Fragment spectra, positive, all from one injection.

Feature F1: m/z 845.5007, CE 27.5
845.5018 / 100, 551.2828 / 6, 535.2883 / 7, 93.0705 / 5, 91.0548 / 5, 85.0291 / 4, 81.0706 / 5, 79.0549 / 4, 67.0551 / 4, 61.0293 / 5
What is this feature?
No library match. Formula: undetermined. Fragments with one fitting formula: 93.0705 C7H9+, 91.0548 C7H7+, 85.0291 C4H5O2+, 81.0706 C6H9+, 79.0549 C6H7+. Possible markers: 91.0548 (benzyl or tropylium).

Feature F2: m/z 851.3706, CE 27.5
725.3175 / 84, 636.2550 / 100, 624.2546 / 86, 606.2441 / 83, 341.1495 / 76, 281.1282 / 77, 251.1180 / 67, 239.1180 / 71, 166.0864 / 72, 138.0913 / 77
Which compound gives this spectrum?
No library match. Formula: undetermined. Fragments with one fitting formula: 138.0913 C8H12NO+.

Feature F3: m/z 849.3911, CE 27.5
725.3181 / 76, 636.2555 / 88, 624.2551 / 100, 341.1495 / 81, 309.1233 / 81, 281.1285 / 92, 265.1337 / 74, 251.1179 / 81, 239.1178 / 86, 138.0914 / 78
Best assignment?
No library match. Formula: undetermined. Fragments with one fitting formula: 138.0914 C8H12NO+.

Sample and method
Study organism: Musa balbisiana
MS platform: Q Exactive
Title: Reference metabolome of Musa balbisiana, several tissues, redundant spectra removed
